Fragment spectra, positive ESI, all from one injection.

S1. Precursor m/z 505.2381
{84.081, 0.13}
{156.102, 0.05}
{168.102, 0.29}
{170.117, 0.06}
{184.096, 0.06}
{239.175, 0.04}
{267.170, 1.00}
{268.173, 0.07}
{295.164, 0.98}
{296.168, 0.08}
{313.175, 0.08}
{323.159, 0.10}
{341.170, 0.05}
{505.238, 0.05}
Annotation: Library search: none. Ranked ion formulas (unconfirmed): C23H41N2O6S2+ (100% of fragment height). By mass alone: 170.117 C9H16NO2+, 84.081 C5H10N+. Eluted at 3.7 min.

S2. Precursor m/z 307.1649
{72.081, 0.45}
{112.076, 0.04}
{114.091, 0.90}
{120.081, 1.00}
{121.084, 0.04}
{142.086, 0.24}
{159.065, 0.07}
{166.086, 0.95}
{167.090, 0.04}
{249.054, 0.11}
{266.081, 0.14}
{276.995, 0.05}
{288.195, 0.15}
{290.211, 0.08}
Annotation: Tentatively Acetyl-valyl-phenylalanine, CC(=O)NC(C(=O)NC(Cc1ccccc1)C(=O)O)C(C)C or a related isomer (C16H22N2O4, [M+H]+). Class: Carboxylic acids and derivatives. (p = 0.55). Eluted at 3.8 min.
Chance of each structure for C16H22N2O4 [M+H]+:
0.55 Acetyl-valyl-phenylalanine, CC(=O)NC(C(=O)NC(Cc1ccccc1)C(=O)O)C(C)C
0.45 something else
Fragment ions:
166.086 = C9H12NO2+ (loss of C7H11NO2)
159.065 = C7H11O4+ (loss of C9H12N2)
142.086 = C7H12NO2+ (loss of C9H11NO2)
120.081 = C8H10N+ (loss of C8H13NO4)
114.091 = C6H12NO+ (loss of C10H11NO3)
72.081 = C4H10N+

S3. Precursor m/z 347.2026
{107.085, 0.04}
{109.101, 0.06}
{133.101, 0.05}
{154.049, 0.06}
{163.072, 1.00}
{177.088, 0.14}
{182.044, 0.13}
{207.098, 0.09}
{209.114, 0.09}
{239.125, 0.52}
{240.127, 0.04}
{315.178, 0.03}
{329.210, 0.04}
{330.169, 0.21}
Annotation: [M+H]+ of C13H26N6O5; best candidate, uncertain: COCNc1nc(N(COC)COC)nc(N(COC)COC)n1. (p = 0.65). Eluted at 3.8 min.
Chance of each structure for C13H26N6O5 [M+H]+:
0.65 COCNc1nc(N(COC)COC)nc(N(COC)COC)n1
0.35 something else
Fragment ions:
182.044 = C8H8NO4+ (loss of C5H19N5O)
177.088 = C7H9N6+ (loss of C6H18O5)
163.072 = C6H7N6+ (loss of C7H20O5)
154.049 = C7H8NO3+ (loss of C6H19N5O2)
109.101 = C8H13+
107.085 = C8H11+

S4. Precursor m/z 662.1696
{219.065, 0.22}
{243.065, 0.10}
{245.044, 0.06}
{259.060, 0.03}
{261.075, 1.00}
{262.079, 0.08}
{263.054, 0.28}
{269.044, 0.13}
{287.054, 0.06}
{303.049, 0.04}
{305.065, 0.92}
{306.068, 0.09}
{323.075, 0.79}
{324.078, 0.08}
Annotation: Likely formula C15H14O8 ([2M+NH4]+, ion C30H32NO16+). Another ion of the same compound would help confirm this. (p = 0.76). Eluted at 3.6 min.
Fragment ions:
323.075 = C15H15O8+
305.065 = C15H13O7+
287.054 = C15H11O6+
269.044 = C15H9O5+
263.054 = C13H11O6+
261.075 = C14H13O5+
245.044 = C13H9O5+
243.065 = C14H11O4+
219.065 = C12H11O4+

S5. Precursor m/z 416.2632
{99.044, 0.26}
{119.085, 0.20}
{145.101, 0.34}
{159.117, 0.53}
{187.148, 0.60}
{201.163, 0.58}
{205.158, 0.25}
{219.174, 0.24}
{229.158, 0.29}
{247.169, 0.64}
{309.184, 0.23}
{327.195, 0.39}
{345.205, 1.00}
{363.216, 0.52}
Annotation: Likely formula C21H34O7 ([M+NH4]+, ion C21H38NO7+). (p = 0.89). Eluted at 3.7 min.
Fragment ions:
363.216 = C21H31O5+ (loss of 2 H2O + NH3)
345.205 = C21H29O4+ (loss of H9NO3)
327.195 = C21H27O3+ (loss of H11NO4)
219.174 = C15H23O+ (loss of C6H15NO6)
205.158 = C14H21O+
201.163 = C15H21+
187.148 = C14H19+
159.117 = C12H15+
145.101 = C11H13+
119.085 = C9H11+
99.044 = C5H7O2+

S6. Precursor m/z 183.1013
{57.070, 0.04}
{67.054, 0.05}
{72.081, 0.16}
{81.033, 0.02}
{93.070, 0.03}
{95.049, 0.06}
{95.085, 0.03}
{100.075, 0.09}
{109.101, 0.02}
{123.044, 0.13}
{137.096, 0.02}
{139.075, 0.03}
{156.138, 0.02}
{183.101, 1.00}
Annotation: Ion formula C10H15O3+; adduct and structure open. (p = 0.98). Eluted at 3.6 min.
Fragment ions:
183.101 = precursor
139.075 = C8H11O2+ (loss of C2H4O)
137.096 = C9H13O+ (loss of CH2O2)
123.044 = C7H7O2+ (loss of C3H8O)
109.101 = C8H13+ (loss of C2H2O3)
95.085 = C7H11+ (loss of C3H4O3)
95.049 = C6H7O+ (loss of C4H8O2)
93.070 = C7H9+ (loss of C3H6O3)
81.033 = C5H5O+ (loss of C5H10O2)
67.054 = C5H7+ (loss of C5H8O3)
57.070 = C4H9+ (loss of C6H6O3)

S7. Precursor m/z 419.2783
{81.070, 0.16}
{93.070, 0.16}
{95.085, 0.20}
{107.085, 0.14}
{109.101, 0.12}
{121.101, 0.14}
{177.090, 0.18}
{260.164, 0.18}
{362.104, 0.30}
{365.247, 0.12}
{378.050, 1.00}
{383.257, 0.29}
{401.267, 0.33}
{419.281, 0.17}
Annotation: Ion formula C25H39O5+; adduct and structure open. (p = 0.99). Eluted at 3.6 min.
Fragment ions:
419.281 = precursor
401.267 = C25H37O4+ (loss of H2O)
383.257 = C25H35O3+ (loss of 2 H2O)
365.247 = C25H33O2+ (loss of 3 H2O)
177.090 = C11H13O2+
121.101 = C9H13+
109.101 = C8H13+
107.085 = C8H11+
95.085 = C7H11+
93.070 = C7H9+
81.070 = C6H9+

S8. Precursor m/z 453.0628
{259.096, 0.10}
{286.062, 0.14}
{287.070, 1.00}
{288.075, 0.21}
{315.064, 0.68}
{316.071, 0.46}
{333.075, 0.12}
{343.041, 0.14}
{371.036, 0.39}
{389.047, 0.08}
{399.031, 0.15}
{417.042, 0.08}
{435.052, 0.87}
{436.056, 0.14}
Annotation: Likely formula C23H16O8S ([M+H]+, ion C23H17O8S+). (p = 0.78). Eluted at 3.9 min.
Fragment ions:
435.052 = C23H15O7S+ (loss of H2O)
417.042 = C23H13O6S+ (loss of 2 H2O)
389.047 = C22H13O5S+ (loss of CH2O2 + H2O)
343.041 = C21H11O3S+ (loss of C2H6O5)
333.075 = C20H13O5+ (loss of C3H4O3S)
316.071 = C20H12O4+•
315.064 = C20H11O4+ (loss of C3H6O4S)
287.070 = C19H11O3+ (loss of C4H6O5S)
286.062 = C19H10O3+•

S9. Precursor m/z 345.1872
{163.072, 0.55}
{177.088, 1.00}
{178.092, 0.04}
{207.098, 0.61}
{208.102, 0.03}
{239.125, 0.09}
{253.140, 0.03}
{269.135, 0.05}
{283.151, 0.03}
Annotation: Ion formula probably C15H30NaO7+. Another ion of the same compound would help confirm this. (p = 0.68). Eluted at 3.8 min.
Fragment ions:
269.135 = C12H22NaO5+ (loss of C3H8O2)
239.125 = C11H20NaO4+ (loss of C4H10O3)

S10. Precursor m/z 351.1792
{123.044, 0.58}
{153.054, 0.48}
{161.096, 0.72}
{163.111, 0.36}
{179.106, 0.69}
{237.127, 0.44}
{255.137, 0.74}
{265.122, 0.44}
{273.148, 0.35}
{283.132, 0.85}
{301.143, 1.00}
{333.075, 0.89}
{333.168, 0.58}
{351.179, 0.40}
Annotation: Likely formula C19H26O6 ([M+H]+, ion C19H27O6+). (p = 0.84). Eluted at 3.8 min.
Chance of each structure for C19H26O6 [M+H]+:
0.07 COC(=O)C(C)=CCCC(C)=CCC1(CC(=O)O)CC(=O)CCC1=O
0.03 C=C(CCC(=O)O)C1CCC2(C)OC3=C(CC12)C(=O)C(OC)CC3O (in silico)
0.90 something else
Fragment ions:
351.179 = precursor
333.168 = C19H25O5+ (loss of H2O)
301.143 = C18H21O4+ (loss of CH6O2)
283.132 = C18H19O3+ (loss of CH8O3)
273.148 = C17H21O3+ (loss of C2H6O3)
265.122 = C18H17O2+ (loss of CH10O4)
255.137 = C17H19O2+ (loss of C2H8O4)
237.127 = C17H17O+ (loss of C2H10O5)
179.106 = C11H15O2+ (loss of C8H12O4)
163.111 = C11H15O+ (loss of C8H12O5)
161.096 = C11H13O+ (loss of C8H14O5)
153.054 = C8H9O3+ (loss of C11H18O3)
123.044 = C7H7O2+

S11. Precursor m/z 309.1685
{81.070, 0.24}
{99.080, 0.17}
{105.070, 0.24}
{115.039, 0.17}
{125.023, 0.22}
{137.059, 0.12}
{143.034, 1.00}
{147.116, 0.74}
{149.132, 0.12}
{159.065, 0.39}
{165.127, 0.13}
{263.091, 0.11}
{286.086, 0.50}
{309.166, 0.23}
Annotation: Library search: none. No formula scored well. Neutral losses: C6H10O5 to 147.116. By mass alone: 165.127 C11H17O+, 159.065 C7H11O4+, 149.132 C11H17+, 147.116 C11H15+, 143.034 C6H7O4+, 125.023 C6H5O3+, 115.039 C5H7O3+, 105.070 C8H9+, 99.080 C6H11O+, 81.070 C6H9+. Eluted at 3.8 min.

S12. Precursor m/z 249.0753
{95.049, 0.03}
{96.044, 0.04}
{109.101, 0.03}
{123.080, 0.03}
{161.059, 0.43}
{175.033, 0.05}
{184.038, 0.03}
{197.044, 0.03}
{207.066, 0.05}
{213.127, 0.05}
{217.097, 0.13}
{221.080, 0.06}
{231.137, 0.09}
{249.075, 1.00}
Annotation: Ion formula probably C13H13O5+. This scan alone may not settle the call. (p = 0.88). Eluted at 3.9 min.
Fragment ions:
249.075 = precursor
221.080 = C12H13O4+ (loss of CO)
207.066 = C11H11O4+ (loss of C2H2O)
197.044 = C9H9O5+ (loss of C4H4)
161.059 = C10H9O2+ (loss of C3H4O3)
95.049 = C6H7O+ (loss of C7H6O4)

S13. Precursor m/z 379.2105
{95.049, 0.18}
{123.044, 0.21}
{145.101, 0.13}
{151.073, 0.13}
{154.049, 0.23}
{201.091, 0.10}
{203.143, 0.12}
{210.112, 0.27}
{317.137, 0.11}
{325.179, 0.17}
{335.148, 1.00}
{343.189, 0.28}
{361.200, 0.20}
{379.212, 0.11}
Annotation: Likely formula C21H30O6 ([M+H]+, ion C21H31O6+). (p = 0.84). Eluted at 3.8 min.
Fragment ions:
379.212 = precursor
361.200 = C21H29O5+ (loss of H2O)
343.189 = C21H27O4+ (loss of 2 H2O)
335.148 = C18H23O6+ (loss of C3H8)
325.179 = C21H25O3+ (loss of 3 H2O)
317.137 = C18H21O5+ (loss of C3H10O)
203.143 = C14H19O+ (loss of C7H12O5)
201.091 = C13H13O2+ (loss of C8H18O4)
145.101 = C11H13+
123.044 = C7H7O2+
95.049 = C6H7O+

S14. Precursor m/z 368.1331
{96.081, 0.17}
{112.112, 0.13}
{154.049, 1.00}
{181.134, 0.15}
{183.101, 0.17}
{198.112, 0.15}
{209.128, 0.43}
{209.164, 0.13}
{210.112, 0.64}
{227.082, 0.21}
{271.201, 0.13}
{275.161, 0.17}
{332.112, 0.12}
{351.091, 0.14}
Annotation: Ion formula probably C17H22NO8+. (p = 0.59). Eluted at 3.6 min.
Fragment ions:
332.112 = C17H18NO6+ (loss of 2 H2O)
210.112 = C11H16NO3+ (loss of C6H6O5)
198.112 = C10H16NO3+ (loss of C7H6O5)
183.101 = C10H15O3+ (loss of C7H7NO5)
154.049 = C7H8NO3+
112.112 = C7H14N+
96.081 = C6H10N+

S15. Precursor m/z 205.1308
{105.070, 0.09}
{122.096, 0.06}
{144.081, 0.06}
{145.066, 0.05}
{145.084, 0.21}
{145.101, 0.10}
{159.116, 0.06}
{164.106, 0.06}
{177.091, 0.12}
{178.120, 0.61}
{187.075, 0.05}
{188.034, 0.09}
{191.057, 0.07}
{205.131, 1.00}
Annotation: Ion formula probably C10H18N2NaO+. This scan alone may not settle the call. (p = 0.81). Eluted at 3.6 min.
Fragment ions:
205.131 = precursor
178.120 = C9H17NNaO+ (loss of HCN)
164.106 = C10H14NO+ (loss of H4NNa)
122.096 = C8H12N+ (loss of C2H6NNaO)
105.070 = C8H9+ (loss of C2H9N2NaO)

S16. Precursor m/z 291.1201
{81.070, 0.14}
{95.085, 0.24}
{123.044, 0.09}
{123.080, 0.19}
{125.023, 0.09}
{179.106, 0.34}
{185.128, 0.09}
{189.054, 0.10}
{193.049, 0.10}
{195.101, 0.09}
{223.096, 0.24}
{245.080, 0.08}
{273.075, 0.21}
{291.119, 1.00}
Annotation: Ion formula probably C14H20NaO5+. This scan alone may not settle the call. (p = 0.75). Eluted at 3.6 min.
Fragment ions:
291.119 = precursor
223.096 = C12H15O4+ (loss of C2H5NaO)
195.101 = C11H15O3+ (loss of C3H5NaO2)
193.049 = C10H9O4+ (loss of C4H11NaO)
189.054 = C11H9O3+ (loss of C3H11NaO2)
179.106 = C11H15O2+ (loss of C3H5NaO3)
125.023 = C6H5O3+ (loss of C8H15NaO2)
123.080 = C8H11O+ (loss of C6H9NaO4)
123.044 = C7H7O2+ (loss of C7H13NaO3)
95.085 = C7H11+ (loss of C7H9NaO5)
81.070 = C6H9+

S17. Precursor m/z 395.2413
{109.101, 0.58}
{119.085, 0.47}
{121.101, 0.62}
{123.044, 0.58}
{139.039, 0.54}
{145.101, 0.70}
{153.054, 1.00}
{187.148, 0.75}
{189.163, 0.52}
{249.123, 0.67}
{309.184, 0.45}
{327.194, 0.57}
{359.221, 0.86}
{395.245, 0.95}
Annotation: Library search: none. Ranked ion formulas (unconfirmed): C22H35O6+ (86% of fragment height). Assuming C22H35O6+: fragment formulas: 359.221 C22H31O4+, 327.194 C21H27O3+, 309.184 C21H25O2+, 189.163 C14H21+, 187.148 C14H19+, 153.054 C8H9O3+, 145.101 C11H13+, 139.039 C7H7O3+, 123.044 C7H7O2+, 121.101 C9H13+, 119.085 C9H11+, 109.101 C8H13+. Neutral losses: 2 H2O to 359.221. Eluted at 3.8 min.

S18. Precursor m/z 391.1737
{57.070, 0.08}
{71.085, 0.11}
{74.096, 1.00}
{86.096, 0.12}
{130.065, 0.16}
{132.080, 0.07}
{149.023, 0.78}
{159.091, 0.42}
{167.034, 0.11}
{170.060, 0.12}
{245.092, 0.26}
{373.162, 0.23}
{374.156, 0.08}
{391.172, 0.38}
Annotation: [M+H]+ of C22H22N4O3; probably H-trp-trp-oh, NC(Cc1c[nH]c2ccccc12)C(=O)NC(Cc1c[nH]c2ccccc12)C(=O)O or a near isomer. Class: Carboxylic acids and derivatives. This scan alone may not settle the call. (p = 0.75). Eluted at 3.6 min.
Chance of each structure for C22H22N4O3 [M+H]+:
0.75 H-trp-trp-oh, NC(Cc1c[nH]c2ccccc12)C(=O)NC(Cc1c[nH]c2ccccc12)C(=O)O
0.25 something else
Fragment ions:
391.172 = precursor
245.092 = C13H13N2O3+ (loss of C9H10N2)
170.060 = C11H8NO+
159.091 = C10H11N2+
149.023 = C8H5O3+
132.080 = C9H10N+
130.065 = C9H8N+
86.096 = C5H12N+
74.096 = C4H12N+
71.085 = C5H11+
57.070 = C4H9+

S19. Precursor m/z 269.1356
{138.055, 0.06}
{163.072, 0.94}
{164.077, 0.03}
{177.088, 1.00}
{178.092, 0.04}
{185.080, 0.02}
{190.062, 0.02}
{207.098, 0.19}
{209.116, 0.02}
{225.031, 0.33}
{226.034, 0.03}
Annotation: Ion formula probably C12H22NaO5+. Another ion of the same compound would help confirm this. (p = 0.81). Eluted at 3.8 min.
Fragment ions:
207.098 = C10H16NaO3+ (loss of C2H6O2)
177.088 = C9H14NaO2+ (loss of C3H8O3)
163.072 = C8H12NaO2+ (loss of C4H10O3)

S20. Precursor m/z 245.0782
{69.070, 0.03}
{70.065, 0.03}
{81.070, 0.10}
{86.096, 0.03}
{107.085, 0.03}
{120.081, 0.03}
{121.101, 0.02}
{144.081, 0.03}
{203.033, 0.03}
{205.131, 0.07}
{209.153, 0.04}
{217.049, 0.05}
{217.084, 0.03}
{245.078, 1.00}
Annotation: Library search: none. No formula scored well. Neutral losses: CO to 217.084. By mass alone: 121.101 C9H13+, 107.085 C8H11+, 86.096 C5H12N+, 81.070 C6H9+, 70.065 C4H8N+, 69.070 C5H9+. Commonly read as 86.096 (leucine or isoleucine immonium), 70.065 (proline immonium), though other structures fit. Eluted at 3.7 min.

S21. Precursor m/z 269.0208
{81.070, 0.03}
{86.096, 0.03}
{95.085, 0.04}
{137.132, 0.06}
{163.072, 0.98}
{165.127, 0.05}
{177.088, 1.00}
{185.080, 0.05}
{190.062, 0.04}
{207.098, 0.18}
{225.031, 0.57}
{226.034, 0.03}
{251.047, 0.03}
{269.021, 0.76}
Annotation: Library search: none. No formula scored well. Neutral losses: CO2 to 225.031. Eluted at 3.8 min.

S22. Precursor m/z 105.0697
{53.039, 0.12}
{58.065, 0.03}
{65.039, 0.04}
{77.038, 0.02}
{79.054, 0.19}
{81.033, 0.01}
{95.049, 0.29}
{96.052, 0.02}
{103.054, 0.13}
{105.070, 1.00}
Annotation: Ion formula C8H9+; adduct and structure open. Eluted at 3.6 min.

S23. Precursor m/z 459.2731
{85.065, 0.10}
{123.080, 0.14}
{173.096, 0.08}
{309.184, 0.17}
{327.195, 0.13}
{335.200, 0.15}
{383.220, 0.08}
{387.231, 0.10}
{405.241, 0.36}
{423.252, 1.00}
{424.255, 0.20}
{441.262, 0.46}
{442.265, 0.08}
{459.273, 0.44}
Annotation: Likely formula C27H38O6 ([M+H]+, ion C27H39O6+). Class: Steroids and steroid derivatives. (p = 0.73). Eluted at 3.9 min.
Fragment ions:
459.273 = precursor
441.262 = C27H37O5+ (loss of H2O)
423.252 = C27H35O4+ (loss of 2 H2O)
405.241 = C27H33O3+ (loss of 3 H2O)
387.231 = C27H31O2+ (loss of H8O4)
383.220 = C24H31O4+ (loss of C3H8O2)
327.195 = C21H27O3+ (loss of C6H12O3)
309.184 = C21H25O2+ (loss of C6H14O4)
173.096 = C12H13O+
123.080 = C8H11O+
85.065 = C5H9O+

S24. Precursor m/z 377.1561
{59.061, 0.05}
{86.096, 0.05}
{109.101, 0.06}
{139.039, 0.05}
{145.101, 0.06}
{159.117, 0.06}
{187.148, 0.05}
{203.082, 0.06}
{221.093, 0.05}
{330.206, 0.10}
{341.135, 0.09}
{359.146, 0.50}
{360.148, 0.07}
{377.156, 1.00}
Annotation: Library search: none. No formula scored well. Neutral losses: H2O to 359.146, 2 H2O to 341.135. By mass alone: 159.117 C12H15+, 145.101 C11H13+, 139.039 C7H7O3+, 109.101 C8H13+, 86.096 C5H12N+. Eluted at 3.7 min.

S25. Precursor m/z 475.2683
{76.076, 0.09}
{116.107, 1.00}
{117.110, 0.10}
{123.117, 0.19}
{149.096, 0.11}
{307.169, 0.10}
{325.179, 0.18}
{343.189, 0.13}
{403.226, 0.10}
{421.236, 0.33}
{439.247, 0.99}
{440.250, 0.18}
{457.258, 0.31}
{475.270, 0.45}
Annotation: Ion formula probably C27H39O7+. (p = 0.89). Eluted at 3.7 min.
Fragment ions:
475.270 = precursor
457.258 = C27H37O6+ (loss of H2O)
439.247 = C27H35O5+ (loss of 2 H2O)
421.236 = C27H33O4+ (loss of 3 H2O)
403.226 = C27H31O3+ (loss of H8O4)
343.189 = C21H27O4+ (loss of C6H12O3)
325.179 = C21H25O3+ (loss of C6H14O4)
149.096 = C10H13O+
123.117 = C9H15+

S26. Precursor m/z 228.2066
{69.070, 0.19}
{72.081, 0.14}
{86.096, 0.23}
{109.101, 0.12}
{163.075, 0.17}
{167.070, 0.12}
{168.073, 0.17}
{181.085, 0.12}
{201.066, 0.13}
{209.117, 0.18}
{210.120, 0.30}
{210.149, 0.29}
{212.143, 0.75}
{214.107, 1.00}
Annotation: Ion formula C12H26N3O+; adduct and structure open. This scan alone may not settle the call. Eluted at 3.7 min.

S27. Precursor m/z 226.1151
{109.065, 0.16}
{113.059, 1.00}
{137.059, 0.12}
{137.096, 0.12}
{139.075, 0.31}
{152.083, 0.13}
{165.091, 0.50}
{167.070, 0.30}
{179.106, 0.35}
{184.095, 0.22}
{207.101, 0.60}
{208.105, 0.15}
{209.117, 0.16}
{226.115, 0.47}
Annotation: Likely formula C12H16O4 ([M+H]+, ion C12H17O4+). What was isolated is the M+1 isotope of that ion. (p = 0.90). Eluted at 3.7 min.

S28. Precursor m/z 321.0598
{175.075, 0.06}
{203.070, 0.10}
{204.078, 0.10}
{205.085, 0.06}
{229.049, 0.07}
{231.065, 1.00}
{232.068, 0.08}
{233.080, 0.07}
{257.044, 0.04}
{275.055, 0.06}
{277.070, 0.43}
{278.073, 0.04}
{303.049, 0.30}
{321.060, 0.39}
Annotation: Tentatively alternarian acid, COc1cc(O)c(C(=O)O)c(-c2c(C)cc(C(=O)O)oc2=O)c1 or a related isomer (C15H12O8, [M+H]+). (p = 0.55). Eluted at 3.8 min.
Chance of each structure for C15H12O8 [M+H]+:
0.10 alternarian acid, COc1cc(O)c(C(=O)O)c(-c2c(C)cc(C(=O)O)oc2=O)c1
0.05 Alternatain B, COc1cc(O)c(C(=O)O)c(-c2cc(=O)oc(C(=O)O)c2C)c1
0.85 something else
Fragment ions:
321.060 = precursor
303.049 = C15H11O7+ (loss of H2O)
277.070 = C14H13O6+ (loss of CO2)
275.055 = C14H11O6+ (loss of CH2O2)
257.044 = C14H9O5+ (loss of CH2O2 + H2O)
233.080 = C13H13O4+ (loss of C2O4)
231.065 = C13H11O4+ (loss of C2H2O4)
229.049 = C13H9O4+ (loss of C2H4O4)
205.085 = C12H13O3+ (loss of C3O5)
203.070 = C12H11O3+ (loss of C3H2O5)
175.075 = C11H11O2+ (loss of C4H2O6)

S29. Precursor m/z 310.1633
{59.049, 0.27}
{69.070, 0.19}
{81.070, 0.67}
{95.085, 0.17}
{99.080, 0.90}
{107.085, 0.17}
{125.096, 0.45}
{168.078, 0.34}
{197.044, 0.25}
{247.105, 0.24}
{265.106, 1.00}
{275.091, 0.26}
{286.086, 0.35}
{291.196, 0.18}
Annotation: Likely formula C16H20O5 ([M+NH4]+, ion C16H24NO5+). This scan alone may not settle the call. (p = 0.87). Eluted at 3.7 min.
Fragment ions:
265.106 = C14H17O5+ (loss of C2H7N)
197.044 = C9H9O5+ (loss of C7H15N)
168.078 = C9H12O3+•
125.096 = C8H13O+ (loss of C8H11NO4)
107.085 = C8H11+
99.080 = C6H11O+
95.085 = C7H11+
81.070 = C6H9+
69.070 = C5H9+
59.049 = C3H7O+

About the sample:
Acquired on: Q Exactive
Run type: pooled QC
Method: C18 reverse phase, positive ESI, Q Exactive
Project: Chemical and Genetic Fungal Diversity
Accession: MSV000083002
